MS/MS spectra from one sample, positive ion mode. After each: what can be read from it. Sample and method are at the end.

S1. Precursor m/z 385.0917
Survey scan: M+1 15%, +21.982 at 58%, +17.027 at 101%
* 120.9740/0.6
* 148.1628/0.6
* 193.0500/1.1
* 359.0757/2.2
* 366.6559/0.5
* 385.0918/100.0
Tentative composition C20H17O8+. This scan alone may not settle the call. Confidence 0.85. RT = 3.7 min Energy setting: 23.
Assigned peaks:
  m/z 193.0500 C10H9O4+
  m/z 359.0757 C18H15O8+ (loss of C2H2)
  m/z 385.0918 precursor

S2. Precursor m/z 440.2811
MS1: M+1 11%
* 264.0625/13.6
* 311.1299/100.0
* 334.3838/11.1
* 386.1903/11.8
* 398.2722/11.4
No confident formula. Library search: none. RT = 3.6 min Energy setting: 23.

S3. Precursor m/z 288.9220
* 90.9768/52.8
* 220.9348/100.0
Likely inorganic or metal-containing ion. This scan alone may not settle the call. Confidence 0.78. RT = 3.5 min Energy setting: 23.

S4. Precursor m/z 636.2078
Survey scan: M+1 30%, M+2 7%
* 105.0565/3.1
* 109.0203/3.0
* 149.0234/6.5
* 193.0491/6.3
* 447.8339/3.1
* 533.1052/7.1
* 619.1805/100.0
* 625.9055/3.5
Tentative composition C33H34NO12+. Confidence 0.66. RT = 3.7 min Energy setting: 23.
Assigned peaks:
  m/z 149.0234 C8H5O3+
  m/z 193.0491 C10H9O4+
  m/z 619.1805 C33H31O12+ (loss of NH3)

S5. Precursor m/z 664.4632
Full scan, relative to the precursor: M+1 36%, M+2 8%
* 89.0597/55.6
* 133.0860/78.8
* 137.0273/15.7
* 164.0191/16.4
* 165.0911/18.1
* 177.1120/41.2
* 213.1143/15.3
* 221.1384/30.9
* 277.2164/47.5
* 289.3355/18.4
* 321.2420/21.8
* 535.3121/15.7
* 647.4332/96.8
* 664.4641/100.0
Ion formula C34H66NO11+; adduct and structure open. Likely class: Benzene and substituted derivatives. Confidence 0.99. RT = 3.6 min Energy setting: 23.
Assigned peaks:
  m/z 89.0597 C4H9O2+
  m/z 133.0860 C6H13O3+
  m/z 164.0191 C4H6NO6+
  m/z 165.0911 C10H13O2+
  m/z 177.1120 C8H17O4+
  m/z 213.1143 C14H15NO+•
  m/z 221.1384 C10H21O5+
  m/z 277.2164 C18H29O2+
  m/z 321.2420 C20H33O3+
  m/z 535.3121 C26H47O11+
  m/z 664.4641 precursor

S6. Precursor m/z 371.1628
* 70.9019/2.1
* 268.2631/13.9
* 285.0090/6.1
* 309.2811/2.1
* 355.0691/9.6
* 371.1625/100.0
Likely siloxane background ion. Confidence 0.95. The spectrum may be mixed. RT = 3.7 min Energy setting: 23.

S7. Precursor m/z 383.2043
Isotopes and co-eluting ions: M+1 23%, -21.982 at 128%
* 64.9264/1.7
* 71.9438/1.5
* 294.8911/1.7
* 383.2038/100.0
Tentative composition C18H32NaO7+. This scan alone may not settle the call. RT = 3.6 min Energy setting: 23.

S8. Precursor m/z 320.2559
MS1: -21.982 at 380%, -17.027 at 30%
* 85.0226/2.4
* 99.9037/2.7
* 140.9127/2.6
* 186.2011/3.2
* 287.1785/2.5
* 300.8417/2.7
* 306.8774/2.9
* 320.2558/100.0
Ion formula C18H35NNaO2+; adduct and structure open. Another ion of the same compound would help confirm this. RT = 3.5 min Energy setting: 23.

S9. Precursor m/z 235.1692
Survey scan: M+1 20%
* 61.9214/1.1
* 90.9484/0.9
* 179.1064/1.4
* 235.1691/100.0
Tentative composition C15H23O2+. RT = 3.5 min Energy setting: 23.

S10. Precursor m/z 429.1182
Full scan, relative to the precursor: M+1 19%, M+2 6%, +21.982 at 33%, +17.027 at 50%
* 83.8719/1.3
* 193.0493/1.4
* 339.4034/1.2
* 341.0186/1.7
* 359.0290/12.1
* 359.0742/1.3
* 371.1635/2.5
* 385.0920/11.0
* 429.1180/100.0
Likely siloxane background ion. Confidence 0.95. RT = 3.7 min Energy setting: 23.

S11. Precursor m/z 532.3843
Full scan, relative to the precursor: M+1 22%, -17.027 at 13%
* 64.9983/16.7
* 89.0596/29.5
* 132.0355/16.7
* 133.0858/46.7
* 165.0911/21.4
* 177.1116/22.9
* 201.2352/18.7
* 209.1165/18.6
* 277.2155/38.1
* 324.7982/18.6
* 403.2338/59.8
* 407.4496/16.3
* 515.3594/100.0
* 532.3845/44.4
Ion formula C28H54NO8+; adduct and structure open. RT = 3.7 min Energy setting: 23.

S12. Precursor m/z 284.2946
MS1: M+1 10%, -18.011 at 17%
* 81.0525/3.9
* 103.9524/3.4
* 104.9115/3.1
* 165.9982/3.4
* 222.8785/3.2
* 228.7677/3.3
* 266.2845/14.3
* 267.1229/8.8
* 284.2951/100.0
Ion formula C18H38NO+; adduct and structure open. RT = 3.6 min Energy setting: 23.

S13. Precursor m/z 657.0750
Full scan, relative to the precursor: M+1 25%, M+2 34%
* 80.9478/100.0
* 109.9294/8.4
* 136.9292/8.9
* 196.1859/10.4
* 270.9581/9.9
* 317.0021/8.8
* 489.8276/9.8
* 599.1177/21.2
Likely inorganic or metal-containing ion. Confidence 0.65. RT = 3.6 min Energy setting: 23.

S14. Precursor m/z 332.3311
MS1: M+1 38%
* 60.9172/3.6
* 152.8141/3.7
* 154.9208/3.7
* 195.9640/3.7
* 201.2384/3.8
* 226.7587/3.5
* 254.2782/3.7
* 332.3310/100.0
Ion formula C23H42N+; adduct and structure open. This scan alone may not settle the call. RT = 3.7 min Energy setting: 23.

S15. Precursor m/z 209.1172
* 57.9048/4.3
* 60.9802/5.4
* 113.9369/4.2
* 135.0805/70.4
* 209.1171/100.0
Likely formula C12H16O3 ([M+H]+, ion C12H17O3+). Confidence 0.72. The spectrum may be mixed. RT = 3.7 min Energy setting: 23.
Assigned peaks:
  m/z 135.0805 C9H11O+ (loss of C3H6O2)
  m/z 209.1171 precursor

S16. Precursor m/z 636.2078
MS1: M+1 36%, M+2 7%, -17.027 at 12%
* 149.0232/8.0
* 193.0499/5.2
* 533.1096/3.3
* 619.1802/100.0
Tentative composition C33H34NO12+. Confidence 0.66. RT = 3.5 min Energy setting: 23.
Assigned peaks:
  m/z 149.0232 C8H5O3+
  m/z 193.0499 C10H9O4+
  m/z 619.1802 C33H31O12+ (loss of NH3)

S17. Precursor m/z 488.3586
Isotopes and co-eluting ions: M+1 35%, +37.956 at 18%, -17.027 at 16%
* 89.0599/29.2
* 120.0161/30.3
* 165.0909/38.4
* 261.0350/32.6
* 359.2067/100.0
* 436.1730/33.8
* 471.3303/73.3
Tentative composition C26H50NO7+. This scan alone may not settle the call. Confidence 0.70. RT = 3.6 min Energy setting: 23.
Assigned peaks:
  m/z 165.0909 C10H13O2+
  m/z 359.2067 C18H31O7+
  m/z 471.3303 C26H47O7+ (loss of NH3)

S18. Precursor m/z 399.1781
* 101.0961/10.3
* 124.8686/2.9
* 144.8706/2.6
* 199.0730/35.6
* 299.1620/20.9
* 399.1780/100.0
Tentative composition C21H28NaO6+. This scan alone may not settle the call. Confidence 0.70. The spectrum may be mixed. RT = 3.6 min Energy setting: 23.
Assigned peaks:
  m/z 101.0961 C6H13O+
  m/z 199.0730 C11H12NaO2+
  m/z 299.1620 C17H24NaO3+
  m/z 399.1780 precursor

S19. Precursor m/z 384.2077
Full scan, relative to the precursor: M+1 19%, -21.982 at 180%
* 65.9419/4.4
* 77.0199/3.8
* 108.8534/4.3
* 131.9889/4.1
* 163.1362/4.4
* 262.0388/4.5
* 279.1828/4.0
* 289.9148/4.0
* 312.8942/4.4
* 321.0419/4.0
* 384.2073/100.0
Tentative composition C18H32NaO7+. What was isolated is the M+1 isotope of that ion. RT = 3.5 min Energy setting: 23.

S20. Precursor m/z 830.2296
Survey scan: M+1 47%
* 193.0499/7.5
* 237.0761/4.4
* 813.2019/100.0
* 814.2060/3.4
[M+NH4]+ of C42H36O17; best candidate, uncertain: O=C1OCCOCCOC(=O)c2ccc(cc2)C(=O)OCCOC(=O)c2ccc(cc2)C(=O)OCCOC(=O)c2ccc(cc2)C(=O)OCCOC(=O)c2ccc1cc2. Confidence 0.54. RT = 3.6 min Energy setting: 23.
Structure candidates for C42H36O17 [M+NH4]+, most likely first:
  O=C1OCCOCCOC(=O)c2ccc(cc2)C(=O)OCCOC(=O)c2ccc(cc2)C(=O)OCCOC(=O)c2ccc(cc2)C(=O)OCCOC(=O)c2ccc1cc2 (0.54)
  something else (0.46)
Assigned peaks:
  m/z 193.0499 C10H9O4+
  m/z 237.0761 C12H13O5+
  m/z 813.2019 C42H37O17+ (loss of NH3)

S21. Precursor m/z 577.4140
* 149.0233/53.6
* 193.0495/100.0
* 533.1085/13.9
[M+NH4]+ of C30H54O9; best candidate, uncertain: Anapoe-X-114, CC(C)(C)CC(C)(C)c1ccc(OCCOCCOCCOCCOCCOCCOCCOCCO)cc1. What was isolated is the M+1 isotope of that ion. Confidence 0.69. The spectrum may be mixed. RT = 3.6 min Energy setting: 23.

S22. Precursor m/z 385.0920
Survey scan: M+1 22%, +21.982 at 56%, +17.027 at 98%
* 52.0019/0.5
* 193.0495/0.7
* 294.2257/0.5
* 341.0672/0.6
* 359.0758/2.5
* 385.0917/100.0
[M+H]+ of C20H16O8; best candidate, uncertain: O=C1OCCOC(=O)c2ccc(cc2)C(=O)OCCOC(=O)c2ccc1cc2. This scan alone may not settle the call. Confidence 0.57. RT = 3.5 min Energy setting: 23.
Structure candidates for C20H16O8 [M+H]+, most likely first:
  O=C1OCCOC(=O)c2ccc(cc2)C(=O)OCCOC(=O)c2ccc1cc2 (0.57)
  O=C1OCCOC(=O)c2cccc(c2)C(=O)OCCOC(=O)c2cccc1c2 (0.03)
  something else (0.40)
Assigned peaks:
  m/z 193.0495 C10H9O4+
  m/z 359.0758 C18H15O8+ (loss of C2H2)
  m/z 385.0917 precursor

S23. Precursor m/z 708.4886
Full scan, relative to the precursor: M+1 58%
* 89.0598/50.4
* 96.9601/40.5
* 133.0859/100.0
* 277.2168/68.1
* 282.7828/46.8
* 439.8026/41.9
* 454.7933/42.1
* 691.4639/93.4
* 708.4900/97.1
Likely formula C36H66O12 ([M+NH4]+, ion C36H70NO12+). This scan alone may not settle the call. Confidence 0.90. RT = 3.7 min Energy setting: 23.
Structure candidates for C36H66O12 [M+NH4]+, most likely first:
  CCCCCCCCc1ccc(OCCOCCOCCOCCOCCOCCOCCOCCOCCOCCOCCO)cc1 (0.34)
  Octoxynol-11, CC(C)(C)CC(C)(C)c1ccc(OCCOCCOCCOCCOCCOCCOCCOCCOCCOCCOCCO)cc1 (0.29)
  something else (0.37)
Assigned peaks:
  m/z 89.0598 C4H9O2+
  m/z 133.0859 C6H13O3+
  m/z 277.2168 C18H29O2+
  m/z 691.4639 C36H67O12+ (loss of NH3)
  m/z 708.4900 precursor

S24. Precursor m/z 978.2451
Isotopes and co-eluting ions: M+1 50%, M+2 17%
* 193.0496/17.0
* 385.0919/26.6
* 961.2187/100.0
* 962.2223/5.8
Likely O=C1OCCOC(=O)c2ccc(cc2)C(=O)OCCOC(=O)c2ccc(cc2)C(=O)OCCOC(=O)c2ccc(cc2)C(=O)OCCOC(=O)c2ccc(cc2)C(=O)OCCOC(=O)c2ccc1cc2 (C50H40O20, [M+NH4]+). Confidence 0.80. RT = 3.7 min Energy setting: 23.
Structure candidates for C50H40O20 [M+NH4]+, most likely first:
  O=C1OCCOC(=O)c2ccc(cc2)C(=O)OCCOC(=O)c2ccc(cc2)C(=O)OCCOC(=O)c2ccc(cc2)C(=O)OCCOC(=O)c2ccc(cc2)C(=O)OCCOC(=O)c2ccc1cc2 (0.80)
  something else (0.20)
Assigned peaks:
  m/z 193.0496 C10H9O4+
  m/z 385.0919 C20H17O8+
  m/z 961.2187 C50H41O20+ (loss of NH3)

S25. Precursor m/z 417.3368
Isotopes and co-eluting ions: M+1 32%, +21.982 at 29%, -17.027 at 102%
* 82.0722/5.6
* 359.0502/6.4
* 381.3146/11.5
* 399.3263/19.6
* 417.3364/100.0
Ion formula C27H45O3+; adduct and structure open. Likely class: Steroids and steroid derivatives. Confidence 0.94. RT = 3.7 min Energy setting: 23.
Structure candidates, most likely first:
  3beta,7beta-Dihydroxy-5beta-cholestan-26-oic acid, CC(CCCC(C)C1CCC2C3C(O)CC4CC(O)CCC4(C)C3CCC12C)C(=O)O as [M+H-H2O]+ (0.22)
  CC(C)C(O)CCC(C)C1CC(=O)C2=C3CCC4CC(O)CCC4(C)C3CCC21C as [M+H]+ (0.10)
  DHCEO, CC(C)CCCC(C)C1CCC2C3=CC(=O)C4(O)CC(O)CCC4(C)C3CCC21C as [M+H]+ (0.06)
  2,22,25-trideoxyecdysone, CC(C)CCCC(C)C1CCC2(O)C3=CC(=O)C4CC(O)CCC4(C)C3CCC12C as [M+H]+ (0.05)
  CC(C)CCCC(C)C1CCC2C3C(=O)CC4CC(O)CCC4(C)C3C(=O)CC12C as [M+H]+ (0.03)
  something else (0.54)
Assigned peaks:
  m/z 381.3146 C27H41O+ (loss of 2 H2O)
  m/z 399.3263 C27H43O2+ (loss of H2O)
  m/z 417.3364 precursor

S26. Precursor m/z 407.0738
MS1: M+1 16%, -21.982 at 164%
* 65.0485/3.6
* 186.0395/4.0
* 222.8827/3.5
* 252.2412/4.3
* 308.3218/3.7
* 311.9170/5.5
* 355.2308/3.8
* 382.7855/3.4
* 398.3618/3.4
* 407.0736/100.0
Tentative composition C20H16NaO8+. Another ion of the same compound would help confirm this. RT = 3.6 min Energy setting: 23.

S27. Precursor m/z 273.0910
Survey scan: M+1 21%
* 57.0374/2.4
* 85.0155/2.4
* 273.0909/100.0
Tentative composition C19H13O2+. This scan alone may not settle the call. RT = 3.6 min Energy setting: 23.

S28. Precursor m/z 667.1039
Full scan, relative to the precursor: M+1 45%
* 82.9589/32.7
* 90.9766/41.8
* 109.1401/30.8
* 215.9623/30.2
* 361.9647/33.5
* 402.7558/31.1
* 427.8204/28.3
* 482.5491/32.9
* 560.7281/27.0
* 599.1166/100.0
Likely inorganic or metal-containing ion. Confidence 0.65. RT = 3.6 min Energy setting: 23.

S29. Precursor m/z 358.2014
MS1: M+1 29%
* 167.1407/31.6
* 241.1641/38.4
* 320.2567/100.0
Tentative composition C21H28NO4+. RT = 3.5 min Energy setting: 23.

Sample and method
Source: Homo sapiens
Instrument: Thermo Orbitrap Exploris 240
Study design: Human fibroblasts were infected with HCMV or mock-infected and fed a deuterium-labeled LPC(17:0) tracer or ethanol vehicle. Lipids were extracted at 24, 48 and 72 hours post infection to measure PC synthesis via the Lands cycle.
This injection: material: cultured fibroblast cells; time: 24 hours post infection; strain: HFF-hTERT fibroblasts; treatment: mock infection; chromatography: Reversed phase; Phenomenex Kinetex C18 (100 x 2.1mm,2.6um)
Project: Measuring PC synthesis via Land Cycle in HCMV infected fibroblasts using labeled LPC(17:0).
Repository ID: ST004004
